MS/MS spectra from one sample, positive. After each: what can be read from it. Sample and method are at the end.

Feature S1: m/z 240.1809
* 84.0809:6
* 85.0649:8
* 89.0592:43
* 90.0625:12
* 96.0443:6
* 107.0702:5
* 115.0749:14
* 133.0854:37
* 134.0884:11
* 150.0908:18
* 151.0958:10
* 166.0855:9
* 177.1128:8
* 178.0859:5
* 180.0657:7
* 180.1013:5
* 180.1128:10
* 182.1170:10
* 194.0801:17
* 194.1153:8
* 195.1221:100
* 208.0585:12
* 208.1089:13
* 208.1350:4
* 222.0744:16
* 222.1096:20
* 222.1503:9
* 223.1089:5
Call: Likely formula C10H22O5 ([M+NH4]+, ion C10H26NO5+). Class: Organooxygen compounds. A better scan would help confirm this. Elutes at 1.5 min.
Fragment ions: m/z 85.0649 C5H9O+ loss of C5H17NO4; m/z 89.0592 C4H9O2+ loss of C6H17NO3; m/z 107.0702 C4H11O3+ loss of C6H15NO2; m/z 115.0749 C6H11O2+ loss of C4H15NO3; m/z 151.0958 C6H15O4+ loss of C4H11NO; m/z 195.1221 C8H19O5+ loss of C2H7N
Chance of each structure for C10H22O5 [M+NH4]+: 3,6,9,12-Tetraoxatetradecan-1-ol, CCOCCOCCOCCOCCO, p=39%; other, p=61%

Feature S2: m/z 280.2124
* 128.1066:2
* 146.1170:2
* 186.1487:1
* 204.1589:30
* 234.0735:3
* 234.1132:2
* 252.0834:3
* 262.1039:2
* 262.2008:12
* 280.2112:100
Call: Likely formula C13H29NO5 ([M+H]+, ion C13H30NO5+). Elutes at 1.6 min.
Fragment ions: m/z 128.1066 C7H14NO+ loss of C6H16O4; m/z 146.1170 C7H16NO2+ loss of C6H14O3; m/z 186.1487 C10H20NO2+ loss of C3H10O3; m/z 204.1589 C10H22NO3+ loss of C3H8O2; m/z 262.2008 C13H28NO4+ loss of H2O; m/z 280.2112 precursor

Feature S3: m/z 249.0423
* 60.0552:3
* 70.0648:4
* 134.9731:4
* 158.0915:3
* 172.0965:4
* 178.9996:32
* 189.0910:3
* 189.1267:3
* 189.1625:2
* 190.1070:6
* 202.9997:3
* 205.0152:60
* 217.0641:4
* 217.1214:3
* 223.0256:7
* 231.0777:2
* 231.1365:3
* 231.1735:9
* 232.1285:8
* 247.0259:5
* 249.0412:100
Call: Probably not a sample metabolite as such: iron adduct ion, FeC8H17O5+. Elutes at 1.6 min.

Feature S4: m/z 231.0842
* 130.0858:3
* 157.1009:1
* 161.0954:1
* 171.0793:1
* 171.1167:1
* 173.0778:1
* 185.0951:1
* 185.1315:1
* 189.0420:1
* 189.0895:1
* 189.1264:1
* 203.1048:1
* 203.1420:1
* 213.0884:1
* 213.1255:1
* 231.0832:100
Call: Ion formula probably C8H16NaO6+. A better scan would help confirm this. Elutes at 1.6 min.

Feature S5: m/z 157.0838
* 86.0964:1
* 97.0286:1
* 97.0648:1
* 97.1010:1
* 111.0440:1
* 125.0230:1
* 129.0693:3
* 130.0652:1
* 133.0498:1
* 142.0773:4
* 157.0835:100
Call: Low-mass fragments fit 111.0440 C6H7O2+, 97.1010 C7H13+, 97.0286 C5H5O2+. Elutes at 1.6 min.

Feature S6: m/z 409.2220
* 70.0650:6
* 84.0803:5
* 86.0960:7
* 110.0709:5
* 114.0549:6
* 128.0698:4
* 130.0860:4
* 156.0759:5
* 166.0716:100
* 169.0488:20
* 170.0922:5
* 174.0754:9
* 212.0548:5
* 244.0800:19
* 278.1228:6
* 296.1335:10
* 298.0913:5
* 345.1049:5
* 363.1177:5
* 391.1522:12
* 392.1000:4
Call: Low-mass fragments fit 166.0716 C6H8N5O+, 114.0549 C5H8NO2+, 86.0960 C5H12N+, 70.0650 C4H8N+. Elutes at 1.8 min.

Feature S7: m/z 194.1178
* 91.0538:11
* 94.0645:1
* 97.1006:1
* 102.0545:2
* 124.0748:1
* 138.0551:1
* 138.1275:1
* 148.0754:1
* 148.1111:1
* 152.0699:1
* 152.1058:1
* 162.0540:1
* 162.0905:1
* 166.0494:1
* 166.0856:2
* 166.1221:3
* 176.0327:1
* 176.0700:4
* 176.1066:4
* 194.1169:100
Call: Likely formula C11H15NO2 ([M+H]+, ion C11H16NO2+). Elutes at 1.8 min.
Fragment ions: m/z 91.0538 C7H7+ loss of C4H9NO2; m/z 94.0645 C6H8N+ loss of C5H8O2; m/z 97.1006 C7H13+ loss of C4H3NO2; m/z 102.0545 C4H8NO2+ loss of C7H8; m/z 124.0748 C7H10NO+ loss of C4H6O; m/z 138.0551 C7H8NO2+ loss of C4H8; m/z 138.1275 C9H16N+ loss of C2O2; m/z 148.0754 C9H10NO+ loss of C2H6O; m/z 148.1111 C10H14N+ loss of CH2O2; m/z 152.0699 C8H10NO2+ loss of C3H6; m/z 152.1058 C9H14NO+ loss of C2H2O; m/z 162.0905 C10H12NO+ loss of CH4O; m/z 166.0856 C9H12NO2+ loss of C2H4; m/z 166.1221 C10H16NO+ loss of CO; m/z 176.1066 C11H14NO+ loss of H2O; m/z 194.1169 precursor

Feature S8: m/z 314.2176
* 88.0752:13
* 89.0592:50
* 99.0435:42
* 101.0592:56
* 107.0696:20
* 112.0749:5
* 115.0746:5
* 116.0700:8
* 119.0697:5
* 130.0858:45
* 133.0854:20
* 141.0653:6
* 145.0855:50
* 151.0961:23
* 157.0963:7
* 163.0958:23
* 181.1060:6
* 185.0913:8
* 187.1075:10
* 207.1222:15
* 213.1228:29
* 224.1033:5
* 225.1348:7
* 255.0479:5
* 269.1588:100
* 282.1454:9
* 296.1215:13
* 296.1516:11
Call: Ion formula probably C13H32NO7+. Elutes at 1.9 min.
Fragment ions: m/z 89.0592 C4H9O2+; m/z 99.0435 C5H7O2+; m/z 101.0592 C5H9O2+; m/z 107.0696 C4H11O3+; m/z 115.0746 C6H11O2+ loss of C7H21NO5; m/z 119.0697 C5H11O3+ loss of C8H21NO4; m/z 133.0854 C6H13O3+ loss of C7H19NO4; m/z 145.0855 C7H13O3+ loss of C6H19NO4; m/z 151.0961 C6H15O4+ loss of C7H17NO3; m/z 163.0958 C7H15O4+ loss of C6H17NO3; m/z 181.1060 C7H17O5+ loss of C6H15NO2; m/z 269.1588 C11H25O7+ loss of C2H7N

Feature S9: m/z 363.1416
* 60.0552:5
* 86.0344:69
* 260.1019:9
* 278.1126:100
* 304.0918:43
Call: Ion formula probably C12H28O10P+. A better scan would help confirm this. Elutes at 1.9 min.

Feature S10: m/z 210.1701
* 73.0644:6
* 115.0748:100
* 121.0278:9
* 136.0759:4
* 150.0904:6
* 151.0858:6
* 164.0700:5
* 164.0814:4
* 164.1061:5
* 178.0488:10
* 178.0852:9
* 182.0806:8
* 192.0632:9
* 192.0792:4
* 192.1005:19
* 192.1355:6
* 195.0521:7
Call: Ion formula probably C9H24NO4+. This ion alone may not settle the call. Elutes at 2.0 min.
Fragment ions: m/z 73.0644 C4H9O+ loss of C5H15NO3; m/z 115.0748 C6H11O2+ loss of C3H13NO2

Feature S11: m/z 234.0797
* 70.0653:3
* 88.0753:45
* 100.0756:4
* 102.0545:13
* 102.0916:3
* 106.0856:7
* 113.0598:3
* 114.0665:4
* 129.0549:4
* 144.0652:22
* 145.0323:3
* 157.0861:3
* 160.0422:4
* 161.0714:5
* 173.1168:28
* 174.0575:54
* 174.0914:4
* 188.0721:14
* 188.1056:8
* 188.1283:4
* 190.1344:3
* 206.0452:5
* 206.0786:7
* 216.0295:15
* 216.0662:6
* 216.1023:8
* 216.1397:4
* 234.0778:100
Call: Ion formula probably C9H16NO4S+. Class: Carboxylic acids and derivatives. Elutes at 2.1 min.
Fragment ions: m/z 70.0653 C4H8N+ loss of C5H8O4S; m/z 88.0753 C4H10NO+ loss of C5H6O3S; m/z 100.0756 C5H10NO+ loss of C4H6O3S; m/z 102.0545 C4H8NO2+ loss of C5H8O2S; m/z 102.0916 C5H12NO+ loss of C4H4O3S; m/z 106.0856 C4H12NO2+ loss of C5H4O2S; m/z 113.0598 C6H9O2+ loss of C3H7NO2S; m/z 129.0549 C6H9O3+ loss of C3H7NOS; m/z 144.0652 C6H10NO3+ loss of C3H6OS; m/z 157.0861 C8H13O3+ loss of CH3NOS; m/z 160.0422 C6H10NO2S+ loss of C3H6O2; m/z 174.0575 C7H12NO2S+ loss of C2H4O2; m/z 234.0778 precursor

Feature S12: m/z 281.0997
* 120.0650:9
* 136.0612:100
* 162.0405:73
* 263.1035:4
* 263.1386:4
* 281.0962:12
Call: [M+H]+ of C10H12N6O4; best candidate, uncertain: 3-hydroxy-2-(7H-purin-6-ylcarbamoylamino)butanoic acid, CC(O)C(NC(=O)Nc1ncnc2nc[nH]c12)C(=O)O. Elutes at 2.1 min.
Fragment ions: m/z 120.0650 C4H10NO3+ loss of C6H3N5O; m/z 136.0612 C5H6N5+ loss of C5H7NO4; m/z 162.0405 C6H4N5O+ loss of C4H9NO3; m/z 281.0962 precursor
Chance of each structure for C10H12N6O4 [M+H]+: 3-hydroxy-2-(7H-purin-6-ylcarbamoylamino)butanoic acid, CC(O)C(NC(=O)Nc1ncnc2nc[nH]c12)C(=O)O, p=66%; other, p=34%

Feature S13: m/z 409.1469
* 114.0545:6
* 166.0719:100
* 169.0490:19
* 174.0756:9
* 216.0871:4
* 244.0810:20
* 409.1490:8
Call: Low-mass fragments fit 114.0545 C5H8NO2+. Elutes at 2.1 min.

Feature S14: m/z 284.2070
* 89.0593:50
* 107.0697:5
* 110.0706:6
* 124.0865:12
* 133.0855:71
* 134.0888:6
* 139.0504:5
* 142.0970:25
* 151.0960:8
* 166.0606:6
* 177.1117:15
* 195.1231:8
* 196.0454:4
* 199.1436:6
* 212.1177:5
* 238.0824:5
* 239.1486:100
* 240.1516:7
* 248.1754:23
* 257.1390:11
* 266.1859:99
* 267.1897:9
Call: Ion formula probably C12H30NO6+. Elutes at 2.2 min.
Fragment ions: m/z 89.0593 C4H9O2+ loss of C8H21NO4; m/z 107.0697 C4H11O3+ loss of C8H19NO3; m/z 133.0855 C6H13O3+ loss of C6H17NO3; m/z 151.0960 C6H15O4+ loss of C6H15NO2; m/z 239.1486 C10H23O6+ loss of C2H7N

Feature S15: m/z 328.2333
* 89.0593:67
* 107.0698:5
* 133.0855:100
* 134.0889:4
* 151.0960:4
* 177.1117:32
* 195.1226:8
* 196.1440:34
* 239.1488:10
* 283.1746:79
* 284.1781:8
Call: [M+NH4]+ of C14H30O7; best candidate, uncertain: CCOCCOCCOCCOCCOCCOCCO. Class: Organooxygen compounds. Elutes at 2.2 min.
Fragment ions: m/z 89.0593 C4H9O2+; m/z 107.0698 C4H11O3+; m/z 133.0855 C6H13O3+ loss of C8H21NO4; m/z 151.0960 C6H15O4+ loss of C8H19NO3; m/z 177.1117 C8H17O4+ loss of C6H17NO3; m/z 195.1226 C8H19O5+ loss of C6H15NO2; m/z 239.1488 C10H23O6+ loss of C4H11NO; m/z 283.1746 C12H27O7+ loss of C2H7N
Chance of each structure for C14H30O7 [M+NH4]+: CCOCCOCCOCCOCCOCCOCCO, p=60%; other, p=40%

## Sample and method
Source given for the study: environmental samples
Acquired on: LTQ Orbitrap Elite
Run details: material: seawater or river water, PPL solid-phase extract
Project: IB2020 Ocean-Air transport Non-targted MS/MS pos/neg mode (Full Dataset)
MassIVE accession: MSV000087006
